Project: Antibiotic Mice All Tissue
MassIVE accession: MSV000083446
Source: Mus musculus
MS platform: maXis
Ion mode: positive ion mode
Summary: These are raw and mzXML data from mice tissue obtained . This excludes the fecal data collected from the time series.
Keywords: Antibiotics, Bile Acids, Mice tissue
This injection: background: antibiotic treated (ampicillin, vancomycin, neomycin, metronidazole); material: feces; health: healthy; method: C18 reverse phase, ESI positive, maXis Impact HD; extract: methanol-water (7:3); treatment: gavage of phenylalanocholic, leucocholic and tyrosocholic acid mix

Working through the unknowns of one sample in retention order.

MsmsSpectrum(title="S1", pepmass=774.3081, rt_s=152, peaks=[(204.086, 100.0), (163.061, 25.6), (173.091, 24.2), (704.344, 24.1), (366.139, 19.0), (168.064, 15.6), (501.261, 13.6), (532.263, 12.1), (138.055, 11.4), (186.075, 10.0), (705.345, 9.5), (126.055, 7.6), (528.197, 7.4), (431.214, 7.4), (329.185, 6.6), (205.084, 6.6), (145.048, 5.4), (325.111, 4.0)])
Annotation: Fragments with one fitting formula: 173.091 C7H13N2O3+, 138.055 C7H8NO2+, 126.055 C6H8NO2+.

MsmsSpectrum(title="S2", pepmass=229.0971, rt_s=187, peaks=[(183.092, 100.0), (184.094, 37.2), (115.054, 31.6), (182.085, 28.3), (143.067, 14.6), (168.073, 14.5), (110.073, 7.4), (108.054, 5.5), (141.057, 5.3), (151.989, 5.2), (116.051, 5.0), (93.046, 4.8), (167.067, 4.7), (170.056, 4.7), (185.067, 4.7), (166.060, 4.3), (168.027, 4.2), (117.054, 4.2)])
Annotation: C13H13N2O2+; most likely C13H12N2O2 as [M+H]+. No structure assigned. This scan alone may not settle the call. Estimated probability 0.84.
Structure candidates for C13H12N2O2 [M+H]+, most likely first: CC1=NC(C(=O)O)Cc2c1[nH]c1ccccc21 0.32; CC1=NCC(C(=O)O)c2c1[nH]c1ccccc21 0.04; not listed 0.64
Peak formulas, by exact mass: 115.054 = C9H7+; 183.092 = C12H11N2+ (loss of CH2O2)

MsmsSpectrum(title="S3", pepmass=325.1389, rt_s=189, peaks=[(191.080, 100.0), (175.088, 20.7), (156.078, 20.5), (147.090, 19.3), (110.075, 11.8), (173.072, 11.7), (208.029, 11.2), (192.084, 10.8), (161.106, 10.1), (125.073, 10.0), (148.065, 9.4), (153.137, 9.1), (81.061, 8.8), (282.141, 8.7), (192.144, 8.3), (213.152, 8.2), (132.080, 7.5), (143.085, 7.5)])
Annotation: Ion formula probably C15H21N2O6+. Estimated probability 0.54.
Structure candidates for C15H20N2O6 [M+H]+, most likely first: Cc1cc2[nH]c(=O)c(=O)n(C(O)C(O)C(O)CCO)c2cc1C (in silico) 0.12; Quinoxalinedione + 2Methyl +, Cc1cc2[nH]c(=O)c(=O)n(CC(O)C(O)C(O)CO)c2cc1C 0.06; not listed 0.82
Peak formulas, by exact mass: 132.080 = C9H10N+; 143.085 = C11H11+; 147.090 = C9H11N2+; 161.106 = C10H13N2+; 173.072 = C10H9N2O+; 191.080 = C10H11N2O2+

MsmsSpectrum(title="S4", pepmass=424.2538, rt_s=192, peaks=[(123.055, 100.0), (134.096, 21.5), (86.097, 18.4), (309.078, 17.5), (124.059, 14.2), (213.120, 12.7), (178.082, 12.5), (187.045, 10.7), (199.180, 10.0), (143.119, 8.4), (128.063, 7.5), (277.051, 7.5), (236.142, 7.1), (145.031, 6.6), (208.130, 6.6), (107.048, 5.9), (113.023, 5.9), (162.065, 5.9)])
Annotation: Fragments with one fitting formula: 134.096 C9H12N+, 123.055 C6H7N2O+, 113.023 C5H5O3+, 86.097 C5H12N+.

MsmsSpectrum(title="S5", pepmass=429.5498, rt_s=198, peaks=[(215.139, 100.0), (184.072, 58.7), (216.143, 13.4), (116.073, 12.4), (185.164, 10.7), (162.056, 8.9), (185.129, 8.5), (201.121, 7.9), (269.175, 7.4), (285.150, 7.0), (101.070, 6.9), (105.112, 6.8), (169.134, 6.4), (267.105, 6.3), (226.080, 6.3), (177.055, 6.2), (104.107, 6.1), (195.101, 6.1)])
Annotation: Fragments with one fitting formula: 169.134 C9H17N2O+, 104.107 C5H14NO+, 101.070 C4H9N2O+.

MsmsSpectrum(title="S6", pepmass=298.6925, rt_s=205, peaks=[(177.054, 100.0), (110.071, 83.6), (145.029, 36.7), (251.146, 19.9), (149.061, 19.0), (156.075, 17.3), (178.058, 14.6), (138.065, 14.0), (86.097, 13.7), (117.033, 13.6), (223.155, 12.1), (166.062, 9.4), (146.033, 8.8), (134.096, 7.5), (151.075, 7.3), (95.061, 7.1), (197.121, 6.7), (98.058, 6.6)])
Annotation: Fragments with one fitting formula: 95.061 C5H7N2+, 86.097 C5H12N+.

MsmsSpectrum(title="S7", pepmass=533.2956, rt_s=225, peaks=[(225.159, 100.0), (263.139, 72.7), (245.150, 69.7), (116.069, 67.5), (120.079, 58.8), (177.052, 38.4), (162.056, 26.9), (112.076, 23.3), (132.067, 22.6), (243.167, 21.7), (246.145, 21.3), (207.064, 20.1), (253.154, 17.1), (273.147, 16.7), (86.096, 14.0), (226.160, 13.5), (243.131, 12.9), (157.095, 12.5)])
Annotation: C27H41N4O7+; most likely C27H40N4O7 as [M+H]+. No structure assigned. Estimated probability 0.70.
Peak formulas, by exact mass: 86.096 = C5H12N+; 112.076 = C6H10NO+; 116.069 = C5H10NO2+; 132.067 = C8H8N2+•; 177.052 = C8H7N3O2+•; 225.159 = C12H21N2O2+; 245.150 = C11H21N2O4+; 246.145 = C10H20N3O4+; 253.154 = C13H21N2O3+; 263.139 = C14H19N2O3+

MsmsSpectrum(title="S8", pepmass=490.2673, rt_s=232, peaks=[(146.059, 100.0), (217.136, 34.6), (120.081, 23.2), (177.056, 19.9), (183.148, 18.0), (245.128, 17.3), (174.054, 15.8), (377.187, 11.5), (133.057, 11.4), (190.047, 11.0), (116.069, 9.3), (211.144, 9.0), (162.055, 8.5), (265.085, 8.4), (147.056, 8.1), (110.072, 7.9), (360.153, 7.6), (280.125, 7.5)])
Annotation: C24H36N5O6+; most likely C24H35N5O6 as [M+H]+. No structure assigned. This scan alone may not settle the call. Estimated probability 0.72.
Peak formulas, by exact mass: 110.072 = C5H8N3+; 116.069 = C5H10NO2+; 120.081 = C8H10N+; 146.059 = C9H8NO+; 147.056 = C8H7N2O+; 162.055 = C9H8NO2+; 174.054 = C10H8NO2+; 177.056 = C13H7N+•; 183.148 = C10H19N2O+; 211.144 = C11H19N2O2+; 245.128 = C14H17N2O2+; 265.085 = C17H13O3+; 280.125 = C8H18N5O6+; 360.153 = C18H22N3O5+; 377.187 = C23H25N2O3+

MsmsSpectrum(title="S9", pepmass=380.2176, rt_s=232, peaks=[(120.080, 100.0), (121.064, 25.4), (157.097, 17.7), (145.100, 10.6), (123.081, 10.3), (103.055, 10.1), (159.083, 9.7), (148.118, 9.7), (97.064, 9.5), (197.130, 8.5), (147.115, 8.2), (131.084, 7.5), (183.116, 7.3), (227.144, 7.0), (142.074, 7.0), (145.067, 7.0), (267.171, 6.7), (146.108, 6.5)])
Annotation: C19H30N3O5+; most likely C19H29N3O5 as [M+H]+. No structure assigned. Estimated probability 0.72.
Peak formulas, by exact mass: 97.064 = C6H9O+; 120.080 = C8H10N+; 121.064 = C8H9O+; 123.081 = C8H11O+; 157.097 = C7H13N2O2+; 183.116 = C14H15+; 267.171 = C14H23N2O3+

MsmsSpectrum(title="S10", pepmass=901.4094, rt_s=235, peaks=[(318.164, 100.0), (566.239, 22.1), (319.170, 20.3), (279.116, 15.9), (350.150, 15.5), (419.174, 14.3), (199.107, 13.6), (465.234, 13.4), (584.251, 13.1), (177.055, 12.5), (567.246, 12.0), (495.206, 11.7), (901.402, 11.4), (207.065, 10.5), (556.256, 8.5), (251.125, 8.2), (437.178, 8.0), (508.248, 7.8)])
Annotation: Ion formula probably C42H61N8O12S+. Estimated probability 0.58.
Peak formulas, by exact mass: 251.125 = C10H15N6O2+; 901.402 = C42H61N8O12S+ (precursor)

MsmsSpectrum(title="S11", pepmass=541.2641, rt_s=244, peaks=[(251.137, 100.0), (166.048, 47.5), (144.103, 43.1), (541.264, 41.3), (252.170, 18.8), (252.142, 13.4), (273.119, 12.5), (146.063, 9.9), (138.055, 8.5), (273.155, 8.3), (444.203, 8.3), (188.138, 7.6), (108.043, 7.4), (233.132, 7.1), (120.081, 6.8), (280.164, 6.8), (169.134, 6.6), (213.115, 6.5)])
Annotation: Fragments with one fitting formula: 169.134 C9H17N2O+, 138.055 C7H8NO2+.

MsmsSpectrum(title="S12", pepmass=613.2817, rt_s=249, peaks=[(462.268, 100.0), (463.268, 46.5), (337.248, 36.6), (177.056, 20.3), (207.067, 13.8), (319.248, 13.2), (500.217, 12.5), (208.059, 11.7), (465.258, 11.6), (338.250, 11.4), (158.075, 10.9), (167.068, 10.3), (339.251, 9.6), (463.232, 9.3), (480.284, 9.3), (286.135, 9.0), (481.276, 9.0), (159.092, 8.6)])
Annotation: Ion formula probably C26H49N2O10S2+. Another ion of the same compound would help confirm this. Estimated probability 0.82.
Peak formulas, by exact mass: 159.092 = C10H11N2+; 167.068 = C5H15N2S2+; 207.067 = C14H9NO+•; 208.059 = C10H10NO4+; 337.248 = C19H33N2O3+; 463.232 = C17H39N2O10S+; 500.217 = C23H36N2O8S+•

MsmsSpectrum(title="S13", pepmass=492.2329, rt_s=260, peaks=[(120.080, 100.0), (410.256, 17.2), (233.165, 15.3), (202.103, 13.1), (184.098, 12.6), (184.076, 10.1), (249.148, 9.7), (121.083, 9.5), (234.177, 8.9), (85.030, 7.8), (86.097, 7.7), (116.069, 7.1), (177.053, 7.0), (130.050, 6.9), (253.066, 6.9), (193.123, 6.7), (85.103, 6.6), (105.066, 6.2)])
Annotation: Fragments with one fitting formula: 130.050 C5H8NO3+, 120.080 C8H10N+, 105.066 C3H9N2O2+.

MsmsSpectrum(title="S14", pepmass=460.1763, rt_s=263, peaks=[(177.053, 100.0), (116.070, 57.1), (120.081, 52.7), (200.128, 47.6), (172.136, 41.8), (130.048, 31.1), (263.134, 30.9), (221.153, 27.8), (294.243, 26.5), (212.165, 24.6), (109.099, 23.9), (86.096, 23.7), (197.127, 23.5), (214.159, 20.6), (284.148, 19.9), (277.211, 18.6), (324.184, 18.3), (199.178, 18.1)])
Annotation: Fragments with one fitting formula: 120.081 C8H10N+, 116.070 C5H10NO2+, 86.096 C5H12N+.

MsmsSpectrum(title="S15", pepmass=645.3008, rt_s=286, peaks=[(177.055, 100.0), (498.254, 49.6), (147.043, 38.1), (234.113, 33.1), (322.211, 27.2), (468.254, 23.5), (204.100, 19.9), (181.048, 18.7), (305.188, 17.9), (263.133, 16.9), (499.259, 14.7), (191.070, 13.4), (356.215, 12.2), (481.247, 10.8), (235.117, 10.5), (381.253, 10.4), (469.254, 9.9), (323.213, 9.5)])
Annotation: Unassigned.

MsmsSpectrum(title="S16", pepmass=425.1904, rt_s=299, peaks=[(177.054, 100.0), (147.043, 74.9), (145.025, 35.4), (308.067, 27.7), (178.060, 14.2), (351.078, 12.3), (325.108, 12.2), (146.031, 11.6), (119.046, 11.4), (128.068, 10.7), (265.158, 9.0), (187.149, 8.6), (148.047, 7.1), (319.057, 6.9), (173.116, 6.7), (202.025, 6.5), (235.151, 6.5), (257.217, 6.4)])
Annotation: Unassigned.

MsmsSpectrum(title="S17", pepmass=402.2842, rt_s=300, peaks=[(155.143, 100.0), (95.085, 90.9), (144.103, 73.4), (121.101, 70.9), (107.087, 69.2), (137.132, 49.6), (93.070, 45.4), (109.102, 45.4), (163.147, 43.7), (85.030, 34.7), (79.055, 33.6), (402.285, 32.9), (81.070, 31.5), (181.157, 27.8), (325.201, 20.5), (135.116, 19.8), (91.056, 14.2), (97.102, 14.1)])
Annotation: C21H40NO6+; most likely C21H39NO6 as [M+H]+. No structure assigned. Estimated probability 0.85.
Peak formulas, by exact mass: 79.055 = C6H7+; 81.070 = C6H9+; 93.070 = C7H9+; 95.085 = C7H11+; 97.102 = C7H13+; 109.102 = C8H13+; 121.101 = C9H13+; 135.116 = C10H15+; 137.132 = C10H17+; 144.103 = C7H14NO2+; 155.143 = C10H19O+; 163.147 = C12H19+; 325.201 = C18H29O5+ (loss of C3H11NO); 402.285 = C21H40NO6+ (precursor)

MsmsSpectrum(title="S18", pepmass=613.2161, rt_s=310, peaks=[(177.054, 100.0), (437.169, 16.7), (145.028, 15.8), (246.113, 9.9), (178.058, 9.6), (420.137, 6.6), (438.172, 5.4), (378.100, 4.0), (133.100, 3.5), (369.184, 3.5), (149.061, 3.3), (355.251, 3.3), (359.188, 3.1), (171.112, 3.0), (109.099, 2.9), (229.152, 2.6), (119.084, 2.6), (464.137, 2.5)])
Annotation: Ion formula probably C34H33N2O9+. Estimated probability 0.63.
Peak formulas, by exact mass: 145.028 = C9H5O2+; 177.054 = C10H9O3+; 246.113 = C14H16NO3+; 420.137 = C31H18NO+; 437.169 = C24H25N2O6+

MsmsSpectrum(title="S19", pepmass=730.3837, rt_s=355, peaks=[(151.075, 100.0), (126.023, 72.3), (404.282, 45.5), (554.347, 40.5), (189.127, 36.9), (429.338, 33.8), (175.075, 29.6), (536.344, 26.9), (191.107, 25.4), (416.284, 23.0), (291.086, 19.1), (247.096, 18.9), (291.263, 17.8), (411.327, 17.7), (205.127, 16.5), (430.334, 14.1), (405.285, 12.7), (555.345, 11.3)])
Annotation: C36H60NO12S+; most likely C36H59NO12S as [M+H]+. No structure assigned. Estimated probability 0.70.
Structure candidates for C36H59NO12S [M+H]+, most likely first: Cc1c(OC2OC(C(=O)O)C(O)C(O)C2O)cc2c(c1C)OC(C)(CCCC(C)CCCC(C)CCCC(C)C(=O)NCCS(=O)(=O)O)CC2 (in silico) 0.17; not listed 0.83
Peak formulas, by exact mass: 151.075 = C9H11O2+; 175.075 = C11H11O2+; 189.127 = C13H17O+; 191.107 = C12H15O2+; 247.096 = C14H15O4+; 291.086 = C15H15O6+; 404.282 = C21H42NO4S+; 411.327 = C25H47O2S+; 429.338 = C25H49O3S+; 430.334 = C24H48NO3S+; 536.344 = C26H50NO10+

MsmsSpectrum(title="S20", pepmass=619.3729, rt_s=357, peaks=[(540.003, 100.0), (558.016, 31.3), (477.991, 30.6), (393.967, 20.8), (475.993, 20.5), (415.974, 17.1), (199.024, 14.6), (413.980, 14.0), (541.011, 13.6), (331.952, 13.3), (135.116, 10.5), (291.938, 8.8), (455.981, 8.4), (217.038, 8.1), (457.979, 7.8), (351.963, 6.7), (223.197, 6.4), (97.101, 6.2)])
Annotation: Fragments with one fitting formula: 135.116 C10H15+, 97.101 C7H13+.

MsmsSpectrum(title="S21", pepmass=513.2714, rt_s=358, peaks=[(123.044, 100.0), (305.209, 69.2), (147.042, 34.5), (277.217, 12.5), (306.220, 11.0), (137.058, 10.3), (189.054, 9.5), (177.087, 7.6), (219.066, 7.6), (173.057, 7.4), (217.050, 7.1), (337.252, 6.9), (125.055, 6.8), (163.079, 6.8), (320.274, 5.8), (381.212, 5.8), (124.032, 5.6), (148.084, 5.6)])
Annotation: Fragments with one fitting formula: 123.044 C7H7O2+.

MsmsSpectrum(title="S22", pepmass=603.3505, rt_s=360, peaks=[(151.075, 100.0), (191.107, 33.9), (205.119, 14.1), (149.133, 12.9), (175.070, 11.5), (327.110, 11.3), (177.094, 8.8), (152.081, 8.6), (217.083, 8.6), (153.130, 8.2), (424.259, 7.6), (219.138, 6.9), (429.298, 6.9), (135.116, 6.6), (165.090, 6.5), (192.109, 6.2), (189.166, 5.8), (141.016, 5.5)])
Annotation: Ion formula probably C34H51O9+. This scan alone may not settle the call. Estimated probability 0.87.
Peak formulas, by exact mass: 135.116 = C10H15+; 151.075 = C9H11O2+; 165.090 = C10H13O2+; 191.107 = C12H15O2+; 219.138 = C14H19O2+; 429.298 = C27H41O4+

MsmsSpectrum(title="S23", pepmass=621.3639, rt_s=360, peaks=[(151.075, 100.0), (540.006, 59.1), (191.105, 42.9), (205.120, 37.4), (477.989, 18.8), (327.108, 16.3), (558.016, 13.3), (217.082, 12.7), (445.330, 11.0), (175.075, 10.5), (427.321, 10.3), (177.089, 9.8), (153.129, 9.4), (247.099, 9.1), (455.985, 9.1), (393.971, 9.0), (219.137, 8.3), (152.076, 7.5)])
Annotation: C34H53O10+; most likely C34H52O10 as [M+H]+. No structure assigned. Estimated probability 0.75.
Peak formulas, by exact mass: 151.075 = C9H11O2+; 175.075 = C11H11O2+; 191.105 = C12H15O2+; 219.137 = C14H19O2+; 327.108 = C15H19O8+; 427.321 = C28H43O3+; 445.330 = C28H45O4+

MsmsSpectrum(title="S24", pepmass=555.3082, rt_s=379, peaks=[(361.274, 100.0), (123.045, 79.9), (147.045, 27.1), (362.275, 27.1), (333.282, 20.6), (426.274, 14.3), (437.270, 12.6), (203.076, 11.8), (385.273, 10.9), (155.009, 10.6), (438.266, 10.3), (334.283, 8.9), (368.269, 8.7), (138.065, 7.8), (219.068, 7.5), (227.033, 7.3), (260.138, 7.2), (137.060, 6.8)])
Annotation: Fragments with one fitting formula: 137.060 C8H9O2+, 123.045 C7H7O2+.

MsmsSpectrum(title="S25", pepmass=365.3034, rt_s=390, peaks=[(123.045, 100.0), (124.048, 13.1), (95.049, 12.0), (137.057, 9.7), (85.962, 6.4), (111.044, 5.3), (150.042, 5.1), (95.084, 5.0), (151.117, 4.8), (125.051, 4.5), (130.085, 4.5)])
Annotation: Ion formula probably C23H41O3+. Possibly formed in the source. Estimated probability 0.60.
Peak formulas, by exact mass: 95.049 = C6H7O+; 111.044 = C6H7O2+; 123.045 = C7H7O2+
